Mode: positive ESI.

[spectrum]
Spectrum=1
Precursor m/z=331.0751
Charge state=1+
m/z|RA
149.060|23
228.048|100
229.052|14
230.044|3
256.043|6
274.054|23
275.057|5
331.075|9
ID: Ion formula probably C16H15N2O4S+. RT 3.7 min.
Peaks: 331.075 C16H15N2O4S+ (precursor) | 274.054 C14H12NO3S+ (loss of C2H3NO) | 256.043 C14H10NO2S+ (loss of C2H5NO2) | 228.048 C13H10NOS+ | 149.060 C9H9O2+
Chance of each structure for C16H14N2O4S [M+H]+: CC(C(=O)NCC(=O)O)c1ccc2oc(-c3cccs3)nc2c1 (in silico), p=0.12 | other, p=0.88

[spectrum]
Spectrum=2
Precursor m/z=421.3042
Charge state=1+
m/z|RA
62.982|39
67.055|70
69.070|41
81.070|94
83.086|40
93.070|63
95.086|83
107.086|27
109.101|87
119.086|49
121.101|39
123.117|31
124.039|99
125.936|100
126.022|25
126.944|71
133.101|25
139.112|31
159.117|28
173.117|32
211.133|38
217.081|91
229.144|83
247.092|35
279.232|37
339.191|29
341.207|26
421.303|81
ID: C22H42N2NaO4+; most likely C22H42N2O4 as [M+Na]+. No structure assigned. This ion alone may not settle the call. RT 3.8 min.
Peaks: 421.303 C22H42N2NaO4+ (precursor) | 279.232 C18H31O2+ | 229.144 C12H21O4+ | 211.133 C12H19O3+ | 173.117 C9H17O3+ | 159.117 C12H15+ | 139.112 C9H15O+ | 133.101 C10H13+ | 124.039 C6H6NO2+ | 123.117 C9H15+ | 121.101 C9H13+ | 119.086 C9H11+ | 109.101 C8H13+ | 107.086 C8H11+ | 95.086 C7H11+ | 93.070 C7H9+ | 83.086 C6H11+ | 81.070 C6H9+ | 69.070 C5H9+ | 67.055 C5H7+

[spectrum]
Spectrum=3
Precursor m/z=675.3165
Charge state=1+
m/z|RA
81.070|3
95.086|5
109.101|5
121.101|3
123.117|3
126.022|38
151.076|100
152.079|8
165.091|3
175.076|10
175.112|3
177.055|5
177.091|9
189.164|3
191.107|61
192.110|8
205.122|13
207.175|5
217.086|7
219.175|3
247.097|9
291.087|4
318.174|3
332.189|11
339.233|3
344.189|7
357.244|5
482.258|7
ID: Small ions: 151.076 C9H11O2+, 95.086 C7H11+. RT 3.7 min.

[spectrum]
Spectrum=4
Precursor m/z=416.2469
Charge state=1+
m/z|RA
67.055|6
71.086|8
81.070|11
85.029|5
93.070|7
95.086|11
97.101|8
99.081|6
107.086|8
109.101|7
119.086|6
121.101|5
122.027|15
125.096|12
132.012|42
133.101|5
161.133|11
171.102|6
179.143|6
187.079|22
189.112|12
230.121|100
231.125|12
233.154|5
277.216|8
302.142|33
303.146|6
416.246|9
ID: Ranked ion formulas (unconfirmed): C21H38NO5S+ 0.83. Top candidate: [M+H]+ of C21H37NO5S. If C21H38NO5S+: main product ions: 302.142 C14H24NO4S+, 277.216 C18H29O2+, 233.154 C15H21O2+, 230.121 C11H20NO2S+, 189.112 C9H17O4+, 187.079 C9H15O2S+, 179.143 C12H19O+, 171.102 C9H15O3+, 161.133 C12H17+, 133.101 C10H13+, 132.012 C4H6NO2S+, 125.096 C8H13O+, 122.027 C3H8NO2S+, 121.101 C9H13+, 119.086 C9H11+, 109.101 C8H13+, 107.086 C8H11+, 99.081 C6H11O+, 97.101 C7H13+, 95.086 C7H11+, 93.070 C7H9+, 85.029 C4H5O2+, 81.070 C6H9+, 71.086 C5H11+, 67.055 C5H7+. RT 3.8 min.

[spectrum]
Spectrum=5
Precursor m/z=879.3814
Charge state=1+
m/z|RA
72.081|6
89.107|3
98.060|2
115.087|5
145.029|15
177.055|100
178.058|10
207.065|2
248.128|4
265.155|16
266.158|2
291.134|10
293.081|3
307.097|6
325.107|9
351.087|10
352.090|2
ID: Ion formula probably C48H55N4O12+. RT 3.7 min.
Peaks: 351.087 C20H15O6+ | 325.107 C19H17O5+ | 307.097 C19H15O4+ | 291.134 C15H19N2O4+ | 265.155 C14H21N2O3+ | 248.128 C14H18NO3+ | 177.055 C10H9O3+ | 145.029 C9H5O2+ | 115.087 C5H11N2O+ | 72.081 C4H10N+

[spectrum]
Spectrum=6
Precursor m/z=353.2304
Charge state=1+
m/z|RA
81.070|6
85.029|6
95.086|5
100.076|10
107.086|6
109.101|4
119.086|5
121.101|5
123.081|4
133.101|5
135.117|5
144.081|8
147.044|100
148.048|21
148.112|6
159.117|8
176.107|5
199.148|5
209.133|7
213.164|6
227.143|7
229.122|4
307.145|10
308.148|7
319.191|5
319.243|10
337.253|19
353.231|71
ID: Ion formula probably C18H34NaO5+. A better scan would help confirm this. RT 3.8 min.

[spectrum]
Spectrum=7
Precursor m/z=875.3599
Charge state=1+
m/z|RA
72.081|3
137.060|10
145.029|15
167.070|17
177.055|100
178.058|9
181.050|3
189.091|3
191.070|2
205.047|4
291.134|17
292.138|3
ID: Small ions: 167.070 C9H11O3+, 137.060 C8H9O2+. RT 3.7 min.

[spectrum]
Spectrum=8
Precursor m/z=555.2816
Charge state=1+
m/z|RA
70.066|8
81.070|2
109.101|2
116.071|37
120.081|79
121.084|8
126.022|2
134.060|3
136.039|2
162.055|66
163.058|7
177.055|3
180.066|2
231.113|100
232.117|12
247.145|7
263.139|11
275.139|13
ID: Ion formula probably C29H39N4O7+. RT 3.7 min.
Peaks: 275.139 C15H19N2O3+ | 263.139 C14H19N2O3+ | 247.145 C14H19N2O2+ | 231.113 C13H15N2O2+ | 162.055 C9H8NO2+ | 120.081 C8H10N+ | 116.071 C5H10NO2+ | 70.066 C4H8N+

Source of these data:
Organism or sample type: Mus musculus
Acquired on: Q Exactive
Study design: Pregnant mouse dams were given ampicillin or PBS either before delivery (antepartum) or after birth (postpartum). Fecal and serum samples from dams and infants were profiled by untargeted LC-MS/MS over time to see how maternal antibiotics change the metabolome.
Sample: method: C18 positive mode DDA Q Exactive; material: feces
Study: Maternal Infant Mouse Antibiotics
Accession: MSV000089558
